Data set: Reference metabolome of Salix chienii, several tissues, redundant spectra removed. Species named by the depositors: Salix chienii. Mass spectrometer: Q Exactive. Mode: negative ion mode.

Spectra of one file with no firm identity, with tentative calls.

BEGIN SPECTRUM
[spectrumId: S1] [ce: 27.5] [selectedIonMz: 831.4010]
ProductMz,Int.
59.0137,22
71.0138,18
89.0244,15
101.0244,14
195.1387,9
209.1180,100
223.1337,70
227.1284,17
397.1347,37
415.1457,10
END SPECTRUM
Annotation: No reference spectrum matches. No confident formula. Low-mass fragments fit 101.0244 C4H5O3-, 89.0244 C3H5O3-, 71.0138 C3H3O2-, 59.0137 C2H3O2-.

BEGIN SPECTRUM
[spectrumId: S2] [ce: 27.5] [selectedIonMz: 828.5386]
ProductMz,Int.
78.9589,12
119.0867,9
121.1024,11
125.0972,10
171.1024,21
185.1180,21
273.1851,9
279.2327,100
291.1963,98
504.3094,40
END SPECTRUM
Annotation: Tentative composition C44H79NO11P-.

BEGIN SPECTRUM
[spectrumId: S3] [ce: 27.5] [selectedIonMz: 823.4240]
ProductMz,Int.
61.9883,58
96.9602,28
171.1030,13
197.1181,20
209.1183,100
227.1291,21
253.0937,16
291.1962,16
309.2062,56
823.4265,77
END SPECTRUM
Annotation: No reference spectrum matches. No confident formula. Low-mass fragments fit 171.1030 C9H15O3-.

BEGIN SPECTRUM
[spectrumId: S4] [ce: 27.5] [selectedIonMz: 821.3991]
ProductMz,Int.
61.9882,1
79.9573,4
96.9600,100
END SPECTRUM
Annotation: Tentative composition C39H65O16S-.

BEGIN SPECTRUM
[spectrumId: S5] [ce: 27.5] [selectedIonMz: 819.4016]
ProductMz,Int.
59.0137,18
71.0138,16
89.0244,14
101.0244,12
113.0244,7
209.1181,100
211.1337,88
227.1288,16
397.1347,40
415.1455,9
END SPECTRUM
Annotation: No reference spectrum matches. No confident formula. Low-mass fragments fit 113.0244 C5H5O3-, 101.0244 C4H5O3-, 89.0244 C3H5O3-, 71.0138 C3H3O2-, 59.0137 C2H3O2-.

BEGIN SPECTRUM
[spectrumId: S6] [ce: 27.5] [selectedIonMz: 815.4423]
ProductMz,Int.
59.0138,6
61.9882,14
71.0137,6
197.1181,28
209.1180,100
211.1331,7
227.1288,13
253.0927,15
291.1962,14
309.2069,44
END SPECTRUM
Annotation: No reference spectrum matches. No confident formula. Low-mass fragments fit 71.0137 C3H3O2-, 59.0138 C2H3O2-.

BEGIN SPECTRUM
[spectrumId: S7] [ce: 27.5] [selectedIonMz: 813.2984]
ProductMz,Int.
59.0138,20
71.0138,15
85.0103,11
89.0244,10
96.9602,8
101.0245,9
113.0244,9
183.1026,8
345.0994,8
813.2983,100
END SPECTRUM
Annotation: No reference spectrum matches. No confident formula. Low-mass fragments fit 113.0244 C5H5O3-, 101.0245 C4H5O3-, 89.0244 C3H5O3-, 71.0138 C3H3O2-, 59.0138 C2H3O2-.

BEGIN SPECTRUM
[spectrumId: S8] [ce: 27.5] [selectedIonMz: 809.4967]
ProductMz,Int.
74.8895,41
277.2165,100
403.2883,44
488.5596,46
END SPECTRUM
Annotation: Tentative composition C44H74O11P-.

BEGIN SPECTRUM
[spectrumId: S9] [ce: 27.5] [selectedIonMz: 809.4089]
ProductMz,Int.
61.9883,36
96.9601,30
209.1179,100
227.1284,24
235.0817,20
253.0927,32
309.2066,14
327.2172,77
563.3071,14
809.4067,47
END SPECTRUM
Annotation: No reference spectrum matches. No confident formula.

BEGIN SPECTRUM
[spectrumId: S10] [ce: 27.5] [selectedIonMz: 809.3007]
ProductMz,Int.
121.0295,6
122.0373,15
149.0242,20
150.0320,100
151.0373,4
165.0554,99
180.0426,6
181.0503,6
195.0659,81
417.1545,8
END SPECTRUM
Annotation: Tentatively COc1cc(C(O)C(CO)Oc2c(OC)cc(C3OCC4C(c5cc(OC)c(OC(CO)C(O)c6ccc(O)c(OC)c6)c(OC)c5)OCC34)cc2OC)ccc1O or a related isomer (C42H50O16, [M-H]-).
Chance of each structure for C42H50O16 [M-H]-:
- COc1cc(C(O)C(CO)Oc2c(OC)cc(C3OCC4C(c5cc(OC)c(OC(CO)C(O)c6ccc(O)c(OC)c6)c(OC)c5)OCC34)cc2OC)ccc1O, p=0.17
- COc1cc(C(O)C(CO)Oc2ccc(C(O)C(CO)Oc3c(OC)cc(C4OCC5C(c6cc(OC)c(O)c(OC)c6)OCC45)cc3OC)cc2OC)ccc1O, p=0.08
- COc1cc(C(O)C(CO)Oc2c(OC)cc(C3OCC4C(c5cc(OC)c(OC(CO)C(O)c6cccc(O)c6OC)c(OC)c5)OCC34)cc2OC)ccc1O, p=0.03
- other, p=0.72

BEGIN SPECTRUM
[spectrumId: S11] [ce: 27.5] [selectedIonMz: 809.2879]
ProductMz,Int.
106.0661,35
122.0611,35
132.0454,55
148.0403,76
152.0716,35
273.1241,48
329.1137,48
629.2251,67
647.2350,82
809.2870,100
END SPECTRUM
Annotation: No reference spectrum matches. No confident formula. Neutral losses: C6H10O5 to 647.2350, C6H12O6 to 629.2251. Low-mass fragments fit 106.0661 C7H8N-.

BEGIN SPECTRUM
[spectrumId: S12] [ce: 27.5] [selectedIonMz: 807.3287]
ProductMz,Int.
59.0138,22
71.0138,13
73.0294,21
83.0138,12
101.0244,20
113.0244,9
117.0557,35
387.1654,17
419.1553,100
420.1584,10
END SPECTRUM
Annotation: Tentative composition C36H55O20-.

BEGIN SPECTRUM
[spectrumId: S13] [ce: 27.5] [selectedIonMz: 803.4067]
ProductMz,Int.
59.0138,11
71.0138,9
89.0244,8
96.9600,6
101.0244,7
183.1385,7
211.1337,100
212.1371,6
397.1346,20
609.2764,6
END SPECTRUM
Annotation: C39H63O17-; most likely C39H64O17 as [M-H]-. No structure assigned.

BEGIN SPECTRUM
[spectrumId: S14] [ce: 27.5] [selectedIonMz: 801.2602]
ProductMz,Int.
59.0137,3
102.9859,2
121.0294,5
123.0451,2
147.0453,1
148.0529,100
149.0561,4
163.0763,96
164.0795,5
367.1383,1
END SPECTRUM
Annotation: Tentative composition C39H45O18-.

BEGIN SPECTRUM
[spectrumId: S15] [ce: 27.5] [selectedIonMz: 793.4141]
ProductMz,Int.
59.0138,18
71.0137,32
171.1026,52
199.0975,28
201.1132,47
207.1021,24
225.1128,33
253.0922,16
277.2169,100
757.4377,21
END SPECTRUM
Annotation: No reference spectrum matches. No confident formula. Neutral losses: HCl to 757.4377. Low-mass fragments fit 71.0137 C3H3O2-, 59.0138 C2H3O2-.

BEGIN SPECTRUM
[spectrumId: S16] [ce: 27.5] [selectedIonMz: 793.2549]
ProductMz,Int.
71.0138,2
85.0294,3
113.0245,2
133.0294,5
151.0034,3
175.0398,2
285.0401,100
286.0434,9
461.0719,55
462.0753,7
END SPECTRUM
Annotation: Tentative composition C37H45O19-.

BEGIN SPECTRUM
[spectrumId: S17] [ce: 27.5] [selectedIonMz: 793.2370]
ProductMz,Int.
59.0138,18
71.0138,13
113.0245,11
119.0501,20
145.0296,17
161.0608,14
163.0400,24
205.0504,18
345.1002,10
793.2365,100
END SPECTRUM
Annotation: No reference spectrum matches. No confident formula. Low-mass fragments fit 113.0245 C5H5O3-, 71.0138 C3H3O2-, 59.0138 C2H3O2-.

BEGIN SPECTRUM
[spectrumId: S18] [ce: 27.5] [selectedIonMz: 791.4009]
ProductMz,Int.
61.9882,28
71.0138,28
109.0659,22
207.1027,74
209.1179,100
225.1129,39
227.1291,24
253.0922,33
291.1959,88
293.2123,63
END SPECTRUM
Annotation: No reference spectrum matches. No confident formula. Low-mass fragments fit 71.0138 C3H3O2-.

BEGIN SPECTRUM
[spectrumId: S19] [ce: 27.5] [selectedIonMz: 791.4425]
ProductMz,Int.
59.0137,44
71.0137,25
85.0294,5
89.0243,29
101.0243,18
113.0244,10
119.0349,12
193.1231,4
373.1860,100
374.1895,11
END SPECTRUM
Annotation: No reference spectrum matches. No confident formula. Low-mass fragments fit 113.0244 C5H5O3-, 101.0243 C4H5O3-, 89.0243 C3H5O3-, 85.0294 C4H5O2-, 71.0137 C3H3O2-, 59.0137 C2H3O2-.

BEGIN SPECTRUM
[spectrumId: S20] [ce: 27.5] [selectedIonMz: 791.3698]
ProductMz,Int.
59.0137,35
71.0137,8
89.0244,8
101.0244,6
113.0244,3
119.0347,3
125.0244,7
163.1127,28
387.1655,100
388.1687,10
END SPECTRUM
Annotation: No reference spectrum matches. No confident formula. Low-mass fragments fit 101.0244 C4H5O3-, 89.0244 C3H5O3-, 71.0137 C3H3O2-, 59.0137 C2H3O2-.

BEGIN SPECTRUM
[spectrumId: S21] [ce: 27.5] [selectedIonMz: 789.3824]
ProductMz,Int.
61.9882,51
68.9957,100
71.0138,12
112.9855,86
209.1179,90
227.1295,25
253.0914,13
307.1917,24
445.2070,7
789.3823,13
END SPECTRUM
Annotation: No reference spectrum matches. No confident formula. Low-mass fragments fit 71.0138 C3H3O2-.

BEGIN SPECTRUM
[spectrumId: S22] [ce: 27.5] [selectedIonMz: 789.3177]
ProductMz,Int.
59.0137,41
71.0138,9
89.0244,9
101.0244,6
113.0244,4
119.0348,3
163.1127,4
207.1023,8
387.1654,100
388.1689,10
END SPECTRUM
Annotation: Tentative composition C36H53O19-.

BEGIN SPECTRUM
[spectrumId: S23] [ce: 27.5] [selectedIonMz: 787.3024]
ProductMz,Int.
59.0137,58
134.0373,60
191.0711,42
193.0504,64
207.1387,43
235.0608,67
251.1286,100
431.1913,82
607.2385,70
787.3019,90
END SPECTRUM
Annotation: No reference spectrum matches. No confident formula. Neutral losses: C6H12O6 to 607.2385. Low-mass fragments fit 59.0137 C2H3O2-.

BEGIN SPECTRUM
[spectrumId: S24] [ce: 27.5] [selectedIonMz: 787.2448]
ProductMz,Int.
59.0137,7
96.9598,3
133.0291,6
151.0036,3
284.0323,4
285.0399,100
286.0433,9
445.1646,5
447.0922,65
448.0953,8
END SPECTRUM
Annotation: Tentative composition C38H43O18-.

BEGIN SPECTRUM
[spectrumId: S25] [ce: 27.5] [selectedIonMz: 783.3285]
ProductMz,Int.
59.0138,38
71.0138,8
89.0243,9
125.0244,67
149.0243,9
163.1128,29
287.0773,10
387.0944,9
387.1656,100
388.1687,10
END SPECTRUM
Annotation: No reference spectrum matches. No confident formula. Low-mass fragments fit 89.0243 C3H5O3-, 71.0138 C3H3O2-, 59.0138 C2H3O2-.

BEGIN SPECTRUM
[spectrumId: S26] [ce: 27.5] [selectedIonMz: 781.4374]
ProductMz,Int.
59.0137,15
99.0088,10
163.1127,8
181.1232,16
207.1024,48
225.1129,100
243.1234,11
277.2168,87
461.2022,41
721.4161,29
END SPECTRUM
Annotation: Fragment formulas: 277.2168 C18H29O2-, 225.1129 C12H17O4-. Tentative composition C41H65O14-.

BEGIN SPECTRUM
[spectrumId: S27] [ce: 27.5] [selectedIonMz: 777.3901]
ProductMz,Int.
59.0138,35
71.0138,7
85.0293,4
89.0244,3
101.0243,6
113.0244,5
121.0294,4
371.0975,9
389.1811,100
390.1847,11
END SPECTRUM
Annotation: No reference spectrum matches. No confident formula. Low-mass fragments fit 101.0243 C4H5O3-, 71.0138 C3H3O2-, 59.0138 C2H3O2-.

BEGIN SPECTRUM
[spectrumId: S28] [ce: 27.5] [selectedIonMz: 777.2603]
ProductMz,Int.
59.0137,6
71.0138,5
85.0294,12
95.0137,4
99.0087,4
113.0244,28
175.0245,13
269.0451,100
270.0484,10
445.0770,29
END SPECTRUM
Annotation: Assigned ions: 445.0770 C21H17O11-, 269.0451 C15H9O5-. Tentative composition C37H45O18-.

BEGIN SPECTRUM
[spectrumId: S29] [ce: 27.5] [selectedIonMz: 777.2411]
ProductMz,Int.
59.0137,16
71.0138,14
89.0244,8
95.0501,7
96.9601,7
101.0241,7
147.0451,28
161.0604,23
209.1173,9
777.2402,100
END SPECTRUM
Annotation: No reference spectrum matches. No confident formula. Low-mass fragments fit 101.0241 C4H5O3-, 89.0244 C3H5O3-, 71.0138 C3H3O2-, 59.0137 C2H3O2-.

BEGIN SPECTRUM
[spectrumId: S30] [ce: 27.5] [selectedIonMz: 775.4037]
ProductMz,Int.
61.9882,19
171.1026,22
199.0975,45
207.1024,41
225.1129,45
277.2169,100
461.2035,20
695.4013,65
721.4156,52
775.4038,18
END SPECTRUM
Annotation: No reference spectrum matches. No confident formula.
